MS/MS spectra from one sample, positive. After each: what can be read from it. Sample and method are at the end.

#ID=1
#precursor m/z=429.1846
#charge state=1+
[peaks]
91.9141 <4>
100.9657 <4>
105.9729 <5> C3HNNaS+
126.0952 <4>
329.6951 <5>
329.7397 <5>
341.1686 <29> C15H30N2NaOS2+ loss of C3H4O3
429.1849 <100> C18H34N2NaO4S2+ precursor
Ion C18H34N2NaO4S2+, likely [M+Na]+ of C18H34N2O4S2; structure open. Likely class: Carboxylic acids and derivatives. This ion alone may not settle the call. Confidence 0.86. RT 4.2 min.

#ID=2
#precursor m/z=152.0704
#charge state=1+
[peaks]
58.0656 <58>
59.0734 <73>
70.9421 <6>
84.0810 <7>
106.0653 <10> C7H8N+ loss of CH2O2
107.0493 <50> C7H7O+ loss of CH3NO
107.9599 <12>
111.0437 <11> C6H7O2+ loss of C2H3N
124.0756 <14> C7H10NO+ loss of CO
125.0597 <9> C7H9O2+ loss of HCN
134.0598 <34> C8H8NO+ loss of H2O
135.0437 <48> C8H7O2+ loss of NH3
152.0706 <100> C8H10NO2+ precursor
The ion is C8H10NO2+. Likely class: Phenols. Confidence 1.00. RT 0.7 min.

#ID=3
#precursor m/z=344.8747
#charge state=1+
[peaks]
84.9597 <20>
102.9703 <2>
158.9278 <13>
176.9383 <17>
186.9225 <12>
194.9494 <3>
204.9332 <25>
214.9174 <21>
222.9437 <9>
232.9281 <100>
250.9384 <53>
Reads as inorganic or metal-containing ion. Confidence 0.80. RT 0.2 min.

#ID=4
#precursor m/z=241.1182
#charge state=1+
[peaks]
84.0809 <56> C5H10N+
126.0550 <16> C6H8NO2+
195.1121 <23> C10H15N2O2+ loss of CH2O2
241.1191 <100> C11H17N2O4+ precursor
Ion C11H17N2O4+, likely [M+H]+ of C11H16N2O4; structure open. Likely class: Carboxylic acids and derivatives. Confidence 0.87. RT 0.6 min.

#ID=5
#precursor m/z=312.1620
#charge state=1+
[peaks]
75.9635 <5>
96.0446 <5> C5H6NO+
208.1696 <100> C13H22NO+
234.1535 <5>
257.2090 <5>
266.1571 <11> C15H24NOS+ loss of CH2O2
312.1610 <23> C16H26NO3S+ precursor
Best ion formula, uncertain: C16H26NO3S+. Confidence 0.71. RT 4.5 min.
Ranked candidates for C16H25NO3S [M+H]+: CCc1cccc(C)c1N(C(=O)CS(C)=O)C(C)COC, p=0.11; CC(C)C1CCC(C)(N=C=S)C2CC3C(O)C12OC3(C)O, p=0.03; not listed, p=0.86

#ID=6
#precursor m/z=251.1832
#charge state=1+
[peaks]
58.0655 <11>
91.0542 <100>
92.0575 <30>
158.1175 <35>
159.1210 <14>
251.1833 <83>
Best ion formula, uncertain: C15H24NO2+. The selected precursor is its M+1 isotope peak. Confidence 0.66. RT 2.3 min.

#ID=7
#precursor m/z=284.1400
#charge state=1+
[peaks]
58.0657 <3>
91.0543 <6> C7H7+
125.0153 <100> C7H6Cl+
142.1227 <10> C8H16NO+
158.1177 <32> C8H16NO2+
284.1401 <15> C15H23ClNO2+ precursor
Ion C15H23ClNO2+, likely [M+H]+ of C15H22ClNO2; structure open. Confidence 0.72. RT 2.6 min.

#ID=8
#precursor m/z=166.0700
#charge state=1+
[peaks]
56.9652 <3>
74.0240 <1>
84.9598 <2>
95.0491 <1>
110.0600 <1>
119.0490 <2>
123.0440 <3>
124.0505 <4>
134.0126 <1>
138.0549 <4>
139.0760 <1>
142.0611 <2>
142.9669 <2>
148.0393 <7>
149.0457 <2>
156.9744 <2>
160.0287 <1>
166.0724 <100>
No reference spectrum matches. No formula scored well. Low-mass fragments fit 74.0240 C2H4NO2+. RT 0.4 min.

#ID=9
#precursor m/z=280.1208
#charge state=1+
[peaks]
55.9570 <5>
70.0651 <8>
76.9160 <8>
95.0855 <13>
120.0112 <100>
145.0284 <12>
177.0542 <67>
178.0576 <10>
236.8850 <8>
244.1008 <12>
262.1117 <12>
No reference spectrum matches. Tentative formulas, best first: C11H22NO5S+, score 0.23. Neutral losses: H2O to 262.1117, 2 H2O to 244.1008. Low-mass fragments fit 95.0855 C7H11+, 70.0651 C4H8N+. RT 2.3 min.

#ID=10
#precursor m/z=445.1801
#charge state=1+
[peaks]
196.8103 <4>
202.2575 <5>
265.1158 <7> C11H18N2NaO4+
293.1655 <19> C14H26N2NaOS+
335.1931 <27> C16H28N2NaO4+
339.1343 <10> C14H24N2NaO4S+
381.1821 <100> C17H30N2NaO4S+ loss of CH4OS
419.8234 <5>
445.1797 <69> C18H34N2NaO5S2+ precursor
Best ion formula, uncertain: C18H34N2NaO5S2+. Likely class: Carboxylic acids and derivatives. This ion alone may not settle the call. Confidence 0.83. RT 2.8 min.

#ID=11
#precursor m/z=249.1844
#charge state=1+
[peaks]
57.0703 <17> C4H9+ from *C(C)(C)C
80.8683 <2>
91.9134 <3>
137.0596 <12> C8H9O2+
140.1739 <3>
193.1221 <70> C12H17O2+ from *c1cc(C(C)=O)cc(C(C)(C)C)c1O
209.0977 <3>
209.2240 <3>
220.9109 <3>
249.1847 <100> C16H25O2+ precursor
Likely 3',5'-Bis(tert-butyl)-4'-hydroxyacetophenone, CC(=O)c1cc(C(C)(C)C)c(O)c(C(C)(C)C)c1 (C16H24O2, [M+H]+). Confidence 0.75. RT 6.3 min.
Ranked candidates for C16H24O2 [M+H]+: 3',5'-Bis(tert-butyl)-4'-hydroxyacetophenone, CC(=O)c1cc(C(C)(C)C)c(O)c(C(C)(C)C)c1, p=0.75; 1-(3,5-ditert-butyl-2-hydroxyphenyl)ethanone, CC(=O)c1cc(C(C)(C)C)cc(C(C)(C)C)c1O, p=0.03; 7-tert-butyl-2,2,8-trimethyl-3,4-dihydrochromen-6-ol, Cc1c2c(cc(O)c1C(C)(C)C)CCC(C)(C)O2, p=0.03; not listed, p=0.19

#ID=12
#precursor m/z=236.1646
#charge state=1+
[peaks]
91.0543 <76> C7H7+
91.1154 <4>
101.0599 <6> C5H9O2+
132.9063 <5>
144.1020 <28> C7H14NO2+ loss of C7H8
210.1055 <5>
236.1650 <100> C14H22NO2+ precursor
Ion C14H22NO2+, likely [M]+ of C14H22NO2; structure open. Confidence 0.71. RT 1.2 min.
Ranked candidates for C14H22NO2 [M]+: C[N+](C)(CCCCC(=O)O)Cc1ccccc1 (in silico), p=0.17; not listed, p=0.83

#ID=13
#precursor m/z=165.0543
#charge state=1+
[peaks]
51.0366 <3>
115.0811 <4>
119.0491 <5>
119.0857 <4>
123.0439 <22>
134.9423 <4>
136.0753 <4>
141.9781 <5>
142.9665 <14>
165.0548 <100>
The ion is C9H9O3+. RT 2.3 min.

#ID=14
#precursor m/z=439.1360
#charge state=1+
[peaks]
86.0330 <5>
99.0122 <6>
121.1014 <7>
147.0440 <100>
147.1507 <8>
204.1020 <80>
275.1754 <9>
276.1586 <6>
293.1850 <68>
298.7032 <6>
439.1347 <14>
Best ion formula, uncertain: C22H24NaO8+. This ion alone may not settle the call. Some main peaks are unassigned, so the spectrum may be mixed. RT 3.6 min.

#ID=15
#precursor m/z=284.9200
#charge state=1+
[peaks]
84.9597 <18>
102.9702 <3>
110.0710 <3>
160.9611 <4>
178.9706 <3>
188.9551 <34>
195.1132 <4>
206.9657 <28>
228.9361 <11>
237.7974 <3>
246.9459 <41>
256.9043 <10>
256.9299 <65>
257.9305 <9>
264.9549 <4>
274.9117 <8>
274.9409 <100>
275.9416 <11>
Reads as inorganic or metal-containing ion. Confidence 0.80. RT 0.2 min.

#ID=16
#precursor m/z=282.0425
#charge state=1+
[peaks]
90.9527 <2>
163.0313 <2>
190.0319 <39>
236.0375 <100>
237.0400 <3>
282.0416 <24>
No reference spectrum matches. Tentative formulas, best first: C12H12NO5S+, score 0.74. Top candidate: [M+H]+ of C12H11NO5S. Assuming C12H12NO5S+: main product ions: 236.0375 C11H10NO3S+, 190.0319 C10H8NOS+. Neutral losses: CH2O2 to 236.0375. RT 3.4 min.

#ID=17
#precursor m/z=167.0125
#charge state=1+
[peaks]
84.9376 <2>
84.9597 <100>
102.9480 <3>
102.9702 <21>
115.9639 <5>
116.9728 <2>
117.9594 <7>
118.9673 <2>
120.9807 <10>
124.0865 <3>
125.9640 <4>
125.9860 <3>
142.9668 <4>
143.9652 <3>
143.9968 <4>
Reads as inorganic or metal-containing ion. Confidence 0.80. RT 12.0 min.

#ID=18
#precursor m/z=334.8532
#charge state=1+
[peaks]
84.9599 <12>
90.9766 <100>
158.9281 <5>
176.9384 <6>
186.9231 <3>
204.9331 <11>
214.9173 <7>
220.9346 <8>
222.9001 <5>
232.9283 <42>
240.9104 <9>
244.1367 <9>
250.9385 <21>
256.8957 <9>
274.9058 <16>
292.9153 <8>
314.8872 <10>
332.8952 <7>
Reads as inorganic or metal-containing ion. Confidence 0.65. RT 0.2 min.

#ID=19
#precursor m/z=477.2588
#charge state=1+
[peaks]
85.0285 <7> C4H5O2+
101.9691 <6>
147.0560 <12> C8H7N2O+
158.0601 <9> C10H8NO+
212.0706 <10> C13H10NO2+
234.2774 <7>
249.7335 <7>
284.2006 <14> C19H26NO+
285.1959 <45> C18H25N2O+
310.1794 <13> C20H24NO2+
327.2077 <11> C20H27N2O2+
345.2164 <100> C20H29N2O3+
Ion C25H37N2O7+, likely [M+H]+ of C25H36N2O7; structure open. Confidence 0.84. RT 4.3 min.

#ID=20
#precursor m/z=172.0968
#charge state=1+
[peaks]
63.9693 <7>
69.0701 <100> C5H9+
72.0447 <28> C3H6NO+
86.0965 <54> C5H12N+ loss of C3H2O3
89.0709 <37>
104.0341 <93> C3H6NO3+ loss of C5H8
112.0756 <13> C6H10NO+ loss of C2H4O2
116.0339 <28> C4H6NO3+ loss of C4H8
125.9611 <7>
130.9664 <27>
148.9767 <54>
149.9406 <11>
154.0856 <12> C8H12NO2+ loss of H2O
172.0968 <65> C8H14NO3+ precursor
Ion C8H14NO3+, likely [M+H]+ of C8H13NO3; structure open. Confidence 0.71. RT 2.2 min.

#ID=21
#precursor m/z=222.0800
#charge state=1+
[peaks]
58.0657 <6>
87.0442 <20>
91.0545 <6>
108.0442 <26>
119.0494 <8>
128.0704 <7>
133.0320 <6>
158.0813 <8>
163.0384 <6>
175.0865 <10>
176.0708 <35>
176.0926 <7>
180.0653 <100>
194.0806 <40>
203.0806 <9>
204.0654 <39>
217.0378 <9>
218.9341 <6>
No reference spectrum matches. No formula scored well. Low-mass fragments fit 158.0813 C7H12NO3+, 91.0545 C7H7+, 87.0442 C4H7O2+, 58.0657 C3H8N+. RT 0.4 min.

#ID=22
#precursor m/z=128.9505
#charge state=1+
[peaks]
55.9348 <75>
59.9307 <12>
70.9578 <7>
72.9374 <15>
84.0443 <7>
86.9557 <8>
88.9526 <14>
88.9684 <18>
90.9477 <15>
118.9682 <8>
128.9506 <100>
Reads as inorganic or metal-containing ion. Confidence 0.80. RT 4.8 min.

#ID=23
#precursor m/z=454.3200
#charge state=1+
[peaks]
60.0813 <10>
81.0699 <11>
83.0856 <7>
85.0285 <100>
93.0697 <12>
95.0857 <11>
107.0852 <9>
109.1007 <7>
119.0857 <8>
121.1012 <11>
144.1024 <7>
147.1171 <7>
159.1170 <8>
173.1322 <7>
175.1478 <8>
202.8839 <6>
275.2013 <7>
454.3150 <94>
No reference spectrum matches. No formula scored well. Low-mass fragments fit 173.1322 C13H17+, 159.1170 C12H15+, 147.1171 C11H15+, 144.1024 C7H14NO2+, 121.1012 C9H13+, 119.0857 C9H11+, 109.1007 C8H13+, 107.0852 C8H11+, 95.0857 C7H11+, 93.0697 C7H9+, 85.0285 C4H5O2+, 83.0856 C6H11+, 81.0699 C6H9+, 60.0813 C3H10N+. Commonly read as 85.0285 (the acylcarnitine marker), though other structures fit. RT 5.0 min.

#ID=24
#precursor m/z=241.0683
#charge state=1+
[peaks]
63.0845 <4>
135.0485 <6>
147.0316 <6>
149.0733 <6>
159.0648 <42> C7H11O4+ loss of C2H3NaO2
181.0474 <100> C7H10NaO4+ loss of C2H4O2
186.8552 <6>
193.0313 <7>
209.8628 <6>
241.0680 <59> C9H14NaO6+ precursor
[M+Na]+ of C9H14O6; best candidate, uncertain: triacetin, CC(=O)OCC(COC(C)=O)OC(C)=O. Confidence 0.62. RT 3.0 min.
Ranked candidates for C9H14O6 [M+Na]+: triacetin, CC(=O)OCC(COC(C)=O)OC(C)=O, p=0.62; dimethyl 3-acetyloxypentanedioate, COC(=O)CC(CC(=O)OC)OC(C)=O, p=0.04; not listed, p=0.34

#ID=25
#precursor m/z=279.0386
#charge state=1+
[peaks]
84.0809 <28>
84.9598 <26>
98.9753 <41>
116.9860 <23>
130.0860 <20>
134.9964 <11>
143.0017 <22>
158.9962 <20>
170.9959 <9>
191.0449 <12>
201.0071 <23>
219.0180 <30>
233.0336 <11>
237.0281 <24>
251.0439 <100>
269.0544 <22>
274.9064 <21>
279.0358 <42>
Reads as calcium adduct ion (CaC8H15O8+). Confidence 0.55. RT 0.3 min.

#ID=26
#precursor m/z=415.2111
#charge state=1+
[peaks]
60.0811 <4>
85.0284 <24> C4H5O2+
119.0855 <100> C9H11+
262.8715 <3>
286.1181 <2>
315.2805 <2>
Best ion formula, uncertain: C24H31O6+. Confidence 0.86. RT 5.6 min.
Ranked candidates: Schizandrin, COc1cc2c(c(OC)c1OC)-c1c(cc(OC)c(OC)c1OC)CC(C)(O)C(C)C2 as [M+H-H2O]+, p=0.30; Dimethyldibenzylidene sorbitol, Cc1ccc(C2OC3COC(c4ccc(C)c(C)c4)OC3C(C(O)CO)O2)cc1C as [M+H]+, p=0.08; CCc1ccc(C2OC3COC(c4ccc(CC)cc4)OC3C(C(O)CO)O2)cc1 as [M+H]+, p=0.03; not listed, p=0.59

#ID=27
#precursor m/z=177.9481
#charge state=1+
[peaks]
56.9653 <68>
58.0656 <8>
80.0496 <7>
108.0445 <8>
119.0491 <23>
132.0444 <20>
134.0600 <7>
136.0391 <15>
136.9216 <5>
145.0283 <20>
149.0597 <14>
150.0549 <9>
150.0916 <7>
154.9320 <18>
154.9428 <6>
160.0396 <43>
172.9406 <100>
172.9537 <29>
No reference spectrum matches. No formula scored well. RT 0.5 min.

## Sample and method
Source: Mus musculus
Mass spectrometer: Q Exactive
Sample metadata: method: C18 reverse phase, positive mode, Q Exactive; material: feces; treatment: vehicle (borate-buffered saline); social defeat: SD; time: day -1; setting: normal light:dark cycle; strain: C57BL/6N; latitude and longitude as deposited: 40.10 N, 107.25 W
Data set: ONR Primary - Stool
Repository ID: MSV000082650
